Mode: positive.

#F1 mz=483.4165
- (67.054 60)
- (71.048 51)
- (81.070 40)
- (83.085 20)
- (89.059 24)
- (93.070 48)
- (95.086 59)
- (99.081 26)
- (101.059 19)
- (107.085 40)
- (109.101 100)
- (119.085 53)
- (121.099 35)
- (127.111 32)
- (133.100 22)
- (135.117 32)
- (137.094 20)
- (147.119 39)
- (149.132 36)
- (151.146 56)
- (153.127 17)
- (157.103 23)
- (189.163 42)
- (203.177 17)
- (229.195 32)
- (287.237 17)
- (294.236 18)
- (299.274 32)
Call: By mass alone: 149.132 C11H17+, 135.117 C10H15+, 119.085 C9H11+, 109.101 C8H13+, 107.085 C8H11+, 99.081 C6H11O+, 95.086 C7H11+, 93.070 C7H9+, 83.085 C6H11+, 81.070 C6H9+, 67.054 C5H7+. Candidate ion formulas, none certain: C33H55O2+ 0.45. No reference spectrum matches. Observed at 897 s.

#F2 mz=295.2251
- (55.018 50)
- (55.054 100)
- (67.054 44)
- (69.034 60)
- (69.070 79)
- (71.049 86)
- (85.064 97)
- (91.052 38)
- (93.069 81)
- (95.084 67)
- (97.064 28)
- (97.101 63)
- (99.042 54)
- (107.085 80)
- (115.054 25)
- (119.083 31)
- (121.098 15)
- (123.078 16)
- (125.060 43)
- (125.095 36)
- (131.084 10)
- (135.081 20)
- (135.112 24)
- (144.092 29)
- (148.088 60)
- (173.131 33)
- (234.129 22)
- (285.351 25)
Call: Best ion formula, uncertain: C18H31O3+. Observed at 898 s.
Fragment ions: 55.018 C3H3O+; 55.054 C4H7+; 67.054 C5H7+; 69.034 C4H5O+; 69.070 C5H9+; 71.049 C4H7O+; 93.069 C7H9+; 97.101 C7H13+; 107.085 C8H11+; 115.054 C9H7+; 125.060 C7H9O2+; 135.081 C9H11O+; 144.092 C11H12+•; 148.088 C10H12O+•

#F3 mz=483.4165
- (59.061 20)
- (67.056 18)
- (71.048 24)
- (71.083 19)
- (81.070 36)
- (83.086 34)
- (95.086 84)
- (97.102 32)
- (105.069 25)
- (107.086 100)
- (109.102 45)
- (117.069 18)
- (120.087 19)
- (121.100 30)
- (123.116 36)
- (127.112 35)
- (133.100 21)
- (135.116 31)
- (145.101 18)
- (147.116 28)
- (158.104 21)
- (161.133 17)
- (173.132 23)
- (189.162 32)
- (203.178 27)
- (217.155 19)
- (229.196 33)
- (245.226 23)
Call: Best ion formula, uncertain: C33H55O2+. Observed at 898 s.
Fragment ions: 81.070 C6H9+; 83.086 C6H11+; 95.086 C7H11+; 107.086 C8H11+; 109.102 C8H13+; 127.112 C8H15O+; 133.100 C10H13+; 135.116 C10H15+; 145.101 C11H13+; 147.116 C11H15+; 161.133 C12H17+; 173.132 C13H17+; 245.226 C18H29+

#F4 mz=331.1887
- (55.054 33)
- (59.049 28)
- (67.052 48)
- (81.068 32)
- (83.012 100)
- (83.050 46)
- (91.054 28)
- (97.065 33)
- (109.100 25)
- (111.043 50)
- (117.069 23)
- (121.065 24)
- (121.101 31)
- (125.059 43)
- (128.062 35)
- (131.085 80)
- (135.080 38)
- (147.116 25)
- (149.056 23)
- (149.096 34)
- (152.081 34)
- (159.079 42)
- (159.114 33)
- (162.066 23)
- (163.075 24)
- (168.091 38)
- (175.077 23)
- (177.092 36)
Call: C20H27O4+; most likely C20H26O4 as [M+H]+. No structure assigned. Observed at 901 s.

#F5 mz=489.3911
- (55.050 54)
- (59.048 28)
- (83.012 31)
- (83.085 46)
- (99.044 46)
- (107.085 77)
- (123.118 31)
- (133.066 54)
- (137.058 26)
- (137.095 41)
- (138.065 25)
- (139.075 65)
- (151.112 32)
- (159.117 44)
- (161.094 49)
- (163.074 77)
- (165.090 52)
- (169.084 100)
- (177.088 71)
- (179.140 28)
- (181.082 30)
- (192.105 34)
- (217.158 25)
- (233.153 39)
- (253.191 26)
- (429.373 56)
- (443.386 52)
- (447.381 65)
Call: Best ion formula, uncertain: C31H53O4+. Observed at 901 s.

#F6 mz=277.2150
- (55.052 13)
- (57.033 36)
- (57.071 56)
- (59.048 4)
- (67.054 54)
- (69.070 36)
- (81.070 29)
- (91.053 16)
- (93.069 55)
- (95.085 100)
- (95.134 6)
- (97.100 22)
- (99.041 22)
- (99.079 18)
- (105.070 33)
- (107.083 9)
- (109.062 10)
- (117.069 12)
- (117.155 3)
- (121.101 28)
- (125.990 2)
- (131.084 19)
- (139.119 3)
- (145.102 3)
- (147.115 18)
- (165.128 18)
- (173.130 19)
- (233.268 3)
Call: The ion is C18H29O2+. Observed at 902 s.
Fragment ions: 57.033 C3H5O+; 57.071 C4H9+; 67.054 C5H7+; 69.070 C5H9+; 81.070 C6H9+; 93.069 C7H9+; 105.070 C8H9+; 117.069 C9H9+; 165.128 C11H17O+

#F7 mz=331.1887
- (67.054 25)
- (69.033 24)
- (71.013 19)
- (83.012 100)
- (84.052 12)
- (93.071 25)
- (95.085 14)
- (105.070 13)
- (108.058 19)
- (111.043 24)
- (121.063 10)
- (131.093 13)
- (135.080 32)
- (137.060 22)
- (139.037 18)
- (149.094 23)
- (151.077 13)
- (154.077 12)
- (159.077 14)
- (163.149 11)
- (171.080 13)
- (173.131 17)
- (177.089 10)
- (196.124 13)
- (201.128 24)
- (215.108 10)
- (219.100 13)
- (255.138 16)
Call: C20H27O4+; most likely C20H26O4 as [M+H]+. No structure assigned. Observed at 902 s.
Fragment ions: 67.054 C5H7+; 69.033 C4H5O+; 71.013 C3H3O2+; 83.012 C4H3O2+; 93.071 C7H9+; 95.085 C7H11+; 105.070 C8H9+; 108.058 C7H8O+•; 135.080 C9H11O+; 137.060 C8H9O2+; 154.077 C12H10+•; 163.149 C12H19+; 171.080 C12H11O+; 196.124 C15H16+•; 201.128 C14H17O+; 255.138 C17H19O2+

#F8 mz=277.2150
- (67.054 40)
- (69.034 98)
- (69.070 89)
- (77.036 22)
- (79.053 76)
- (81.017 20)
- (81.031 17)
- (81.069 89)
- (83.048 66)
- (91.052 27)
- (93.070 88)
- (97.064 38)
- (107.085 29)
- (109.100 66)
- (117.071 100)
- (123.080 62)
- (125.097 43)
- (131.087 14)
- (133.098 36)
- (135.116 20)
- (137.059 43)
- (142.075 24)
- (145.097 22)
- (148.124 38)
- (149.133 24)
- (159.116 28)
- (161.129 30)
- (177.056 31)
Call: The ion is C18H29O2+. Observed at 903 s.
Fragment ions: 67.054 C5H7+; 69.034 C4H5O+; 69.070 C5H9+; 81.069 C6H9+; 93.070 C7H9+; 97.064 C6H9O+; 107.085 C8H11+; 123.080 C8H11O+; 125.097 C8H13O+; 131.087 C10H11+; 135.116 C10H15+; 137.059 C8H9O2+; 148.124 C11H16+•; 149.133 C11H17+

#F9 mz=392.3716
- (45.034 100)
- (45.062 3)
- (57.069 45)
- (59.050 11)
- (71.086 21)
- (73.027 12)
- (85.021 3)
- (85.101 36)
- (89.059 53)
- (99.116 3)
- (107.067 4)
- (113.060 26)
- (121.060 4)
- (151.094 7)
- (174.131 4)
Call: C22H50NO4+; most likely C22H46O4 as [M+NH4]+. No structure assigned. Observed at 903 s.
Possible structures for C22H46O4 [M+NH4]+ (probability): 2-[2-(2-hexadecoxyethoxy)ethoxy]ethanol, CCCCCCCCCCCCCCCCOCCOCCOCCO: 49%; 1-[2-[2-(2-hexoxyethoxy)ethoxy]ethoxy]decane, CCCCCCCCCCOCCOCCOCCOCCCCCC: 3%; 1-[2-[2-(2-butoxyethoxy)ethoxy]ethoxy]dodecane, CCCCCCCCCCCCOCCOCCOCCOCCCC: 3%; not listed: 45%
Fragment ions: 45.034 C2H5O+; 57.069 C4H9+; 59.050 C3H7O+; 71.086 C5H11+; 85.101 C6H13+; 113.060 C6H9O2+

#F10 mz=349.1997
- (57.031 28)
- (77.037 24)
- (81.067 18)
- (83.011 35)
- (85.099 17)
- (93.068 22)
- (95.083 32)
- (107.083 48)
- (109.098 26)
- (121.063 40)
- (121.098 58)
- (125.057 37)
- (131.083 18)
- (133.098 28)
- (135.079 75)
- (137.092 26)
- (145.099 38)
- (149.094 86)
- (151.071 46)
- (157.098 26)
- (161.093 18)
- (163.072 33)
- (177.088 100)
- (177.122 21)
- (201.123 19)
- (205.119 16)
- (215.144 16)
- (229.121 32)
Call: Best ion formula, uncertain: C20H29O5+. This ion alone may not settle the call. Some main peaks are unassigned, so the spectrum may be mixed. Observed at 903 s.

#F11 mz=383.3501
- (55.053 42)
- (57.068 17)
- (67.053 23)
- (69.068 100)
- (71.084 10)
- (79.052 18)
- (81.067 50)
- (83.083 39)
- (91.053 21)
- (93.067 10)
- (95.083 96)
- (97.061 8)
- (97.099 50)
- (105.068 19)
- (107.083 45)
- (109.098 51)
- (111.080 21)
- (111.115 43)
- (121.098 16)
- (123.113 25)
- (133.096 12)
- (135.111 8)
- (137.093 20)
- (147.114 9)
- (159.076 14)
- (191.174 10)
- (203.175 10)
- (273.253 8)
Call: The ion is C24H47O3+. This scan alone may not settle the call. Some main peaks are unassigned, so the spectrum may be mixed. Observed at 903 s.

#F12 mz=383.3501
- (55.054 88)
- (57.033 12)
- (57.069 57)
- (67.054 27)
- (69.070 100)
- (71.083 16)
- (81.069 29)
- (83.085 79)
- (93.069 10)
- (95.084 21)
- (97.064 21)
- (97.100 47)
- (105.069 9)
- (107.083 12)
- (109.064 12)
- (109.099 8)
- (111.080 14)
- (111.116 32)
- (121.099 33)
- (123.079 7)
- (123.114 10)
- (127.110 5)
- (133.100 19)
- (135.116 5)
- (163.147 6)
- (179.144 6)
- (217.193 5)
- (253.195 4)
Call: A weak lead: FA 24:1;O, C24H46O3, [M+H]+. Observed at 904 s.
Fragment ions: 55.054 C4H7+; 57.033 C3H5O+; 57.069 C4H9+; 67.054 C5H7+; 69.070 C5H9+; 81.069 C6H9+; 83.085 C6H11+; 93.069 C7H9+; 97.064 C6H9O+; 105.069 C8H9+; 111.080 C7H11O+; 111.116 C8H15+; 179.144 C12H19O+

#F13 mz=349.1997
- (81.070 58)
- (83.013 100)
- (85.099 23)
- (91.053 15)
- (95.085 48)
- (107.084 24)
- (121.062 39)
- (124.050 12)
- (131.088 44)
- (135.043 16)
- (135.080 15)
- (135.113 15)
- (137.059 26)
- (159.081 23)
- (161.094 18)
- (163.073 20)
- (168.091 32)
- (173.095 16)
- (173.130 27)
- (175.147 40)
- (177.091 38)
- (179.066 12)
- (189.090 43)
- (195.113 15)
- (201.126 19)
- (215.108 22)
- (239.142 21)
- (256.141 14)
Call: C20H29O5+; most likely C20H28O5 as [M+H]+. No structure assigned. Observed at 904 s.

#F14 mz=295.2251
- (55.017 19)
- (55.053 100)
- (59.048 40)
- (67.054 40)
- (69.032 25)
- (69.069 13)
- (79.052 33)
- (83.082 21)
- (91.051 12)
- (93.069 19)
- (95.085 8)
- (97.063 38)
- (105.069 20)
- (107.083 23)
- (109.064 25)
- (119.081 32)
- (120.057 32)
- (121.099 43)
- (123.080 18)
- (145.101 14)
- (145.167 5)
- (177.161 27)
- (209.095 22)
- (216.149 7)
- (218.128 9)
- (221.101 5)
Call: Best ion formula, uncertain: C18H31O3+. Observed at 905 s.

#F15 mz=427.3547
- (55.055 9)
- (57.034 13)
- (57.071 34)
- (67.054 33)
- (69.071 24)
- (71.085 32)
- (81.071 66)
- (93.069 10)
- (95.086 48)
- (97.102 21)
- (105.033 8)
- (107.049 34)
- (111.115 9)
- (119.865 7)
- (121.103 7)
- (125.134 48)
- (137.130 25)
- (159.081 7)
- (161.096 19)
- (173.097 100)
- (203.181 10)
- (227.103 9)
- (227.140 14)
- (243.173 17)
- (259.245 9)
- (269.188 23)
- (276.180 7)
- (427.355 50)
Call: Best ion formula, uncertain: C29H47O2+. Observed at 906 s.
Fragment ions: 55.055 C4H7+; 57.034 C3H5O+; 57.071 C4H9+; 67.054 C5H7+; 71.085 C5H11+; 93.069 C7H9+; 95.086 C7H11+; 105.033 C7H5O+; 107.049 C7H7O+; 159.081 C11H11O+; 161.096 C11H13O+; 173.097 C12H13O+; 243.173 C17H23O+; 427.355 precursor

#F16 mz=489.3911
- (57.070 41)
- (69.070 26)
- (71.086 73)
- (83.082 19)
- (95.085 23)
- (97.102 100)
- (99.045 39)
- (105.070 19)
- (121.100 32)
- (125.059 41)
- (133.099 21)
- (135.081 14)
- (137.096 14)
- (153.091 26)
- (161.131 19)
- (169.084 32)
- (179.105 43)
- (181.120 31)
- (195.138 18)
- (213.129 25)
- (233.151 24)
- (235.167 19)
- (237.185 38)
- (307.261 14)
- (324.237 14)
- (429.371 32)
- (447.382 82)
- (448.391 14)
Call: Best ion formula, uncertain: C31H53O4+. Observed at 906 s.
Fragment ions: 57.070 C4H9+; 69.070 C5H9+; 71.086 C5H11+; 95.085 C7H11+; 97.102 C7H13+; 105.070 C8H9+; 135.081 C9H11O+; 137.096 C9H13O+; 153.091 C9H13O2+; 195.138 C12H19O2+; 237.185 C15H25O2+; 429.371 C29H49O2+; 447.382 C29H51O3+; 448.391 C29H52O3+•

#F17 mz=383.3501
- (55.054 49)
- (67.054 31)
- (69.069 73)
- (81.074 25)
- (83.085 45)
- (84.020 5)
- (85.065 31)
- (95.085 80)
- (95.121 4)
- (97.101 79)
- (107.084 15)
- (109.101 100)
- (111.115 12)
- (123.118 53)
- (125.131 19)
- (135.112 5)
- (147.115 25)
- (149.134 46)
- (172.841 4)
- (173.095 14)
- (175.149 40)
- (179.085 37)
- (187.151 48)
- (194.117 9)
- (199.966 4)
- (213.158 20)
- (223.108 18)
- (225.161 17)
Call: C24H47O3+; most likely C24H46O3 as [M+H]+. No structure assigned. Observed at 907 s.
Fragment ions: 55.054 C4H7+; 67.054 C5H7+; 69.069 C5H9+; 83.085 C6H11+; 85.065 C5H9O+; 95.085 C7H11+; 97.101 C7H13+; 109.101 C8H13+; 123.118 C9H15+

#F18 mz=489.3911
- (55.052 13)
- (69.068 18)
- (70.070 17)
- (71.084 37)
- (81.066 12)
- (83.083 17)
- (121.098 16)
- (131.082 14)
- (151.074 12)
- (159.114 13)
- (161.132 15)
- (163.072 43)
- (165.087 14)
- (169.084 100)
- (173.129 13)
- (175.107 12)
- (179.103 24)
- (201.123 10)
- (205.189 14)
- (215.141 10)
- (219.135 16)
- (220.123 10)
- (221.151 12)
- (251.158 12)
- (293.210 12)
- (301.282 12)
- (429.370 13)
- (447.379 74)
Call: Best ion formula, uncertain: C31H53O4+. This scan alone may not settle the call. Some main peaks are unassigned, so the spectrum may be mixed. Observed at 907 s.

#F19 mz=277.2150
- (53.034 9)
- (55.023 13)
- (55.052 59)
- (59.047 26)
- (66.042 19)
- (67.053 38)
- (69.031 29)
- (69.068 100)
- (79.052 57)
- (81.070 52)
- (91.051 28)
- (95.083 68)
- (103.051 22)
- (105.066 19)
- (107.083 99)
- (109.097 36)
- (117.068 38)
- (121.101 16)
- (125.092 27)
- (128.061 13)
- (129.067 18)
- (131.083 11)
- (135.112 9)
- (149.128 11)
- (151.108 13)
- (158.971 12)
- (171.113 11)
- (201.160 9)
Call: The ion is C18H29O2+. Some main peaks are unassigned, so the spectrum may be mixed. Observed at 908 s.

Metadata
Source: Sandwithia guyanensis
Mass spectrometer: 6520 Quadrupole Time-of-Flight LC/MS
Preparation in this study: Bark extract fractionated chromatographically; fractions analysed by LC-MS/MS in positive mode on an Agilent 6520 QTOF.
Material: bark
Fraction: F5
Dataset: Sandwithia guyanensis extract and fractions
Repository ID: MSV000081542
